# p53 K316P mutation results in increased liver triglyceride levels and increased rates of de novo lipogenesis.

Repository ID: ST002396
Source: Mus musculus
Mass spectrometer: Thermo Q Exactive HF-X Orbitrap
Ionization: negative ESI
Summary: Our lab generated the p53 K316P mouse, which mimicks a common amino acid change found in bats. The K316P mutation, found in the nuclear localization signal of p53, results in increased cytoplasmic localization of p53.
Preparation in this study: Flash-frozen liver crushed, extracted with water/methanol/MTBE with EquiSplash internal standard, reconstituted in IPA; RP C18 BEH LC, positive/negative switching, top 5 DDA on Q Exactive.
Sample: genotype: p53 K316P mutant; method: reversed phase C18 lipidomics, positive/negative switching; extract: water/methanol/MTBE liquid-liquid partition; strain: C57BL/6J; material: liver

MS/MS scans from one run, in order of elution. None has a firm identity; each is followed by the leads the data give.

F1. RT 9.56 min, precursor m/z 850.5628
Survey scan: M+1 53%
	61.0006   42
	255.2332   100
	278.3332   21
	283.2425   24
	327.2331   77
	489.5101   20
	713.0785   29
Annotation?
Ion formula probably C47H81NO10P-. Another ion of the same compound would help confirm this. (p = 0.53).
Peaks:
  255.2332 = C16H31O2-

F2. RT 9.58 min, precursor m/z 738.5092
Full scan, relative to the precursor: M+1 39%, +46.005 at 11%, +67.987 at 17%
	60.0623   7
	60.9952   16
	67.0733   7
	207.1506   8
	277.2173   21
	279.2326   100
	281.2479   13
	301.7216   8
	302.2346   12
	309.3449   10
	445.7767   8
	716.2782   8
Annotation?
Ion formula C41H73NO8P-; adduct and structure open. A better scan would help confirm this.

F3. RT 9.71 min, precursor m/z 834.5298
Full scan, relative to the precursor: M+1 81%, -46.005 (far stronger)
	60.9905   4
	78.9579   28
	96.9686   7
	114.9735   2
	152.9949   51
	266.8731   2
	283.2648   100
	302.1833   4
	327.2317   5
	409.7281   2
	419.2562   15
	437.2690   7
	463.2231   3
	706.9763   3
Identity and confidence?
Ion formula probably C46H77NO10P-. Another ion of the same compound would help confirm this. (p = 0.82).
Peaks:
  283.2648 = C18H35O2-
  327.2317 = C15H36O5P-
  437.2690 = C21H42O7P-

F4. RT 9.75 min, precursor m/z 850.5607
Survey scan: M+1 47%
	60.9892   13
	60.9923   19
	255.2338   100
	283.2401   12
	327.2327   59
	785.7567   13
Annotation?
Probably PC 38:6, C46H80NO8P, as [M+HCOO]-. (p = 0.71).
Peaks:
  255.2338 = C16H31O2-

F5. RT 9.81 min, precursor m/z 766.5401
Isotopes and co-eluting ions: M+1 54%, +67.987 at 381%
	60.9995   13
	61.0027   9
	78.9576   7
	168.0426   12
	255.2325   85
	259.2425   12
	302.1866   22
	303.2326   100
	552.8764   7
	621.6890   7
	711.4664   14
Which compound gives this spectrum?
Ion formula C43H77NO8P-; adduct and structure open. Another ion of the same compound would help confirm this.

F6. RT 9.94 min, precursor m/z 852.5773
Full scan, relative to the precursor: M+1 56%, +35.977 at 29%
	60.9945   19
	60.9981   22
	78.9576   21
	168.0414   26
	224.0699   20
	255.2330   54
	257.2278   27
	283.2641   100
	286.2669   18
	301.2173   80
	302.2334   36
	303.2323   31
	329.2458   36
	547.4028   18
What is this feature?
Ion formula probably C47H83NO10P-. Another ion of the same compound would help confirm this. (p = 0.54).
Peaks:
  224.0699 = C7H15NO5P-
  255.2330 = C16H31O2-
  257.2278 = C19H29-
  283.2641 = C18H35O2-
  301.2173 = C20H29O2-
  302.2334 = C16H32NO4-
  547.4028 = C33H55O6-

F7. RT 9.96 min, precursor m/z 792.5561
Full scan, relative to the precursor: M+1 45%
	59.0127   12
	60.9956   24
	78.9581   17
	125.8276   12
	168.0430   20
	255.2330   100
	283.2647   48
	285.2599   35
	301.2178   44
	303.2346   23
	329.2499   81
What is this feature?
Ion C45H79NO8P-, likely [M-H]- of C45H80NO8P; structure open. Class: Glycerophospholipids. (p = 0.80).
Peaks:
  168.0430 = C4H11NO4P-
  255.2330 = C16H31O2-
  283.2647 = C18H35O2-
  285.2599 = C21H33-
  301.2178 = C20H29O2-
  303.2346 = C20H31O2-
  329.2499 = C22H33O2-

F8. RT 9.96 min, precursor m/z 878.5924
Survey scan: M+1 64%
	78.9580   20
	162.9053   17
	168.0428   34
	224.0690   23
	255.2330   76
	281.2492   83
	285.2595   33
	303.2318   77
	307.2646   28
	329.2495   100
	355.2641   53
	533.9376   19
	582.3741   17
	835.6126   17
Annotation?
Ion C49H85NO10P-, likely [M+HCOO]- of C48H84NO8P; structure open. Class: Glycerophospholipids. A better scan would help confirm this. (p = 0.86).
Peaks:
  168.0428 = C4H11NO4P-
  224.0690 = C11H12O5-•
  255.2330 = C16H31O2-
  281.2492 = C18H33O2-
  285.2595 = C21H33-
  307.2646 = C20H35O2-
  329.2495 = C22H33O2-

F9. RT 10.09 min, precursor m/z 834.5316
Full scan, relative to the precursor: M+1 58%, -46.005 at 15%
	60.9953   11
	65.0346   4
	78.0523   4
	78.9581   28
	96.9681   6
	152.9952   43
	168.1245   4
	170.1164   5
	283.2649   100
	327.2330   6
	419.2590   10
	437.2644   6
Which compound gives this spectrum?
Ion formula probably C46H77NO10P-. Another ion of the same compound would help confirm this. (p = 0.71).
Peaks:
  283.2649 = C18H35O2-

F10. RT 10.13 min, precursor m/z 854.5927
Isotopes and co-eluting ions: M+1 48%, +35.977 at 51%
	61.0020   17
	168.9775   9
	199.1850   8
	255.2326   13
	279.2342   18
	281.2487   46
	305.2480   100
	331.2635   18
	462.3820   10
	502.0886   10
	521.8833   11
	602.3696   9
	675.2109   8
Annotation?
Ion formula probably C47H85NO10P-. Another ion of the same compound would help confirm this.

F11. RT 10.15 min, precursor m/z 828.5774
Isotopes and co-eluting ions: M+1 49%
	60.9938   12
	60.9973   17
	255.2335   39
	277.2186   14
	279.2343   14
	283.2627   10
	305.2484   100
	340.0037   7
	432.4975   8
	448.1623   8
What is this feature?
Ion C45H83NO10P-, likely [M+HCOO]- of C44H82NO8P; structure open. Class: Glycerophospholipids. (p = 0.84).
Peaks:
  60.9938 = CHO3-
  255.2335 = C16H31O2-
  277.2186 = C18H29O2-
  279.2343 = C18H31O2-
  305.2484 = C20H33O2-

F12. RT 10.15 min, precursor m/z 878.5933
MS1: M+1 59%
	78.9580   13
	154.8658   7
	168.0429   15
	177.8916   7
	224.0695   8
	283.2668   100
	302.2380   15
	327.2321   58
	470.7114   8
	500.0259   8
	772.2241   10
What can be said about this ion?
Ion formula probably C49H85NO10P-. Another ion of the same compound would help confirm this.

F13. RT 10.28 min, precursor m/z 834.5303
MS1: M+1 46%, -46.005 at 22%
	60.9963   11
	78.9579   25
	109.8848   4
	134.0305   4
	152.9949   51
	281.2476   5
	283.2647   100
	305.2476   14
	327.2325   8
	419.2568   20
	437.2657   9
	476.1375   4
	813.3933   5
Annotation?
Ion formula probably C46H77NO10P-. This spectrum alone may not be enough to confirm it. (p = 0.74).
Peaks:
  283.2647 = C18H35O2-
  327.2325 = C15H36O5P-
  419.2568 = C21H40O6P-

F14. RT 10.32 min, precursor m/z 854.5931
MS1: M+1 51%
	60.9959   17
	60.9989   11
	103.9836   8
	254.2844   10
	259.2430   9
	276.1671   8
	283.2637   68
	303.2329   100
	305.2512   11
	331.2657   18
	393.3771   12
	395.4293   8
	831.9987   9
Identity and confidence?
[M+HCOO]- of PC 38:4, C46H84NO8P. A better scan would help confirm this. (p = 0.91).
Peaks:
  259.2430 = C19H31-
  303.2329 = C20H31O2-
  331.2657 = C22H35O2-

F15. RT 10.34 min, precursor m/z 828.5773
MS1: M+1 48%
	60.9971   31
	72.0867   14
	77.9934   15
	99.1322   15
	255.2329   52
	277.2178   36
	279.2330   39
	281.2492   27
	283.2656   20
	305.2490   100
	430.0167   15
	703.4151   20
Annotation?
Ion C45H83NO10P-, likely [M+HCOO]- of C44H82NO8P; structure open. Class: Glycerophospholipids. (p = 0.82).
Peaks:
  255.2329 = C16H31O2-
  277.2178 = C18H29O2-
  279.2330 = C18H31O2-
  281.2492 = C18H33O2-
  283.2656 = C18H35O2-
  305.2490 = C20H33O2-

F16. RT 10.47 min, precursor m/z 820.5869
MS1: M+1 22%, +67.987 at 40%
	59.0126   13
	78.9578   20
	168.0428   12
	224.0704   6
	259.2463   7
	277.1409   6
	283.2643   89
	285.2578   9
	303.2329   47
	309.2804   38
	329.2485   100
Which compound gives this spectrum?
Ion C47H83NO8P-, likely [M-H]- of C47H84NO8P; structure open. Class: Glycerophospholipids. (p = 0.92).
Possible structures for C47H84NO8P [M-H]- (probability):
  CCC=CCC=CCC=CCC=CCCCCCCC(=O)OCC(COP(=O)(O)OCCN(C)C)OC(=O)CCCCCCCCCC=CCCCCCCCC 0.24
  CCCCCC=CCC=CCC=CCC=CCC=CCCC(=O)OCC(COP(=O)(O)OCCN(C)C)OC(=O)CCCCCCCCCCCCCCCCC 0.04
  something else 0.72
Peaks:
  168.0428 = C4H11NO4P-
  224.0704 = C7H15NO5P-
  283.2643 = C18H35O2-
  303.2329 = C20H31O2-
  309.2804 = C20H37O2-
  329.2485 = C22H33O2-

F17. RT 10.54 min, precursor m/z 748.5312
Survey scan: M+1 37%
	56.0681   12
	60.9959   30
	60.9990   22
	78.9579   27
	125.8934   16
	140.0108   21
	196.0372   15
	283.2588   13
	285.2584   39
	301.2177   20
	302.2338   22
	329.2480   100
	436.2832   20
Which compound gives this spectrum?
Ion formula C43H75NO7P-; adduct and structure open. A better scan would help confirm this.

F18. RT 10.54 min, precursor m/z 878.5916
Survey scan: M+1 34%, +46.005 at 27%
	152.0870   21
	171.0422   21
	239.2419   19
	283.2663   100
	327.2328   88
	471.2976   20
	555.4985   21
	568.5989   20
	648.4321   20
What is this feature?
Probably PC 40:6, C48H84NO8P, as [M+HCOO]-. (p = 0.72).
Peaks:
  283.2663 = C18H35O2-

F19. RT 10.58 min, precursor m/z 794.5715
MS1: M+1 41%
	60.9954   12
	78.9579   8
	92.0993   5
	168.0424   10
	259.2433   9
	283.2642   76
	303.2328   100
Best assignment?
Ion C45H81NO8P-, likely [M-H]- of C45H82NO8P; structure open. Class: Glycerophospholipids. (p = 0.96).
Possible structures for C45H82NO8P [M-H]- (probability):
  PE-NMe2(18:0/20:4(5Z,8Z,11Z,14Z)), CCCCCC=CCC=CCC=CCC=CCCCC(=O)OC(COC(=O)CCCCCCCCCCCCCCCCC)COP(=O)(O)OCCN(C)C 0.30
  PE-NMe2(20:4(8Z,11Z,14Z,17Z)/18:0), CCC=CCC=CCC=CCC=CCCCCCCC(=O)OCC(COP(=O)(O)OCCN(C)C)OC(=O)CCCCCCCCCCCCCCCCC 0.10
  something else 0.60
Peaks:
  259.2433 = C19H31-
  283.2642 = C18H35O2-
  303.2328 = C20H31O2-

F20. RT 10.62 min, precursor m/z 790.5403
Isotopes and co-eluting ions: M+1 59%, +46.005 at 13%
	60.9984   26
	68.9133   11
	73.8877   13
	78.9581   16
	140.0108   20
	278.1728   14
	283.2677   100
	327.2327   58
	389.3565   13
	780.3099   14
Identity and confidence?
Ion formula probably C45H77NO8P-. A better scan would help confirm this. Much of the strong signal is not assigned to this ion.

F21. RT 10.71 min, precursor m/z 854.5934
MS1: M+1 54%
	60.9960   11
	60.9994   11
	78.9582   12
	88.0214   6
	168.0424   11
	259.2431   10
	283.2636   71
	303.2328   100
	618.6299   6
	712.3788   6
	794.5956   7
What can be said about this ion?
Ion C47H85NO10P-, likely [M+HCOO]- of C46H84NO8P; structure open. Class: Glycerophospholipids. A better scan would help confirm this. (p = 0.76).
Peaks:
  168.0424 = C8H8O4-•
  259.2431 = C19H31-
  303.2328 = C20H31O2-

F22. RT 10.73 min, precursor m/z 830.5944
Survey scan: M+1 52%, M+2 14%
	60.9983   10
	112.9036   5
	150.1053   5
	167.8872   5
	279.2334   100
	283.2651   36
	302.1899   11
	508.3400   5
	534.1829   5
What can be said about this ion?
A weak lead: PC 36:2, C44H84NO8P, [M+HCOO]-. (p = 0.61).
Peaks:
  279.2334 = C18H31O2-
  283.2651 = C18H35O2-
  302.1899 = C15H29NO3P-

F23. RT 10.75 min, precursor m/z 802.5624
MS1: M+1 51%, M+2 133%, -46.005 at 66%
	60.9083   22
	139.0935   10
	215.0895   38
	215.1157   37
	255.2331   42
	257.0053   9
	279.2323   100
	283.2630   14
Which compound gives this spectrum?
Ion formula C43H81NO10P-; adduct and structure open. A better scan would help confirm this.

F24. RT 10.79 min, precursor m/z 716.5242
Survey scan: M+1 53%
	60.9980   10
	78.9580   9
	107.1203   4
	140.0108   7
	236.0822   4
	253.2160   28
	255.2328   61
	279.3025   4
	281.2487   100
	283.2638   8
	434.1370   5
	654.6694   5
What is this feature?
Ion formula probably C39H75NO8P-. This spectrum alone may not be enough to confirm it. (p = 0.82).
Peaks:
  255.2328 = C16H31O2-
  281.2487 = C18H33O2-

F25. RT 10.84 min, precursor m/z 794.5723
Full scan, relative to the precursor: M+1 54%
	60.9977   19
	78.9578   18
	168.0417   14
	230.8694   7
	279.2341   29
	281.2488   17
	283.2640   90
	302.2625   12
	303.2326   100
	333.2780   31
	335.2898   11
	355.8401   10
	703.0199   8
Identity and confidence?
Ion formula C45H81NO8P-; adduct and structure open.

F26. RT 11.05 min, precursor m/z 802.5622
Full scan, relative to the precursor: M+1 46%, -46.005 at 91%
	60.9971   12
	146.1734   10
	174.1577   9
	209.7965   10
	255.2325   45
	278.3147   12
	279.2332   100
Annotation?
Ion formula C43H81NO10P-; adduct and structure open. Class: Glycerophospholipids. A better scan would help confirm this. (p = 0.98).
Peaks:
  279.2332 = C18H31O2-

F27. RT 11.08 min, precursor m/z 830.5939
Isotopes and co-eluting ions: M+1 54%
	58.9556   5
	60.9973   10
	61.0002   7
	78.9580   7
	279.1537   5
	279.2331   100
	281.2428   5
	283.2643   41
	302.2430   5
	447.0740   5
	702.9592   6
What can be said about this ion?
A weak lead: PC 36:2, C44H84NO8P, [M+HCOO]-. (p = 0.61).
Peaks:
  279.2331 = C18H31O2-
  283.2643 = C18H35O2-

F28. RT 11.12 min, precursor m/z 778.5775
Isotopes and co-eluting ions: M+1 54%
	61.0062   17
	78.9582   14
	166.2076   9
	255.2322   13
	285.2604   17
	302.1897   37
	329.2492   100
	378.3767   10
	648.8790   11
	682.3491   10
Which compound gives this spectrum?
Ion formula probably C45H81NO7P-.
Peaks:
  285.2604 = C21H33-
  302.1897 = C15H29NO3P-
  329.2492 = C22H33O2-
  378.3767 = C25H48NO-

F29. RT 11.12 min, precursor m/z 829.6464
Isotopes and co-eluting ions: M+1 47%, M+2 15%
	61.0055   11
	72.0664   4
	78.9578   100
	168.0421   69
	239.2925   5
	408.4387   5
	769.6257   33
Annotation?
Mass differences fit C2H4O2 to 769.6257. Small ions: 168.0421 C6H6N3O3-. No formula scored well. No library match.
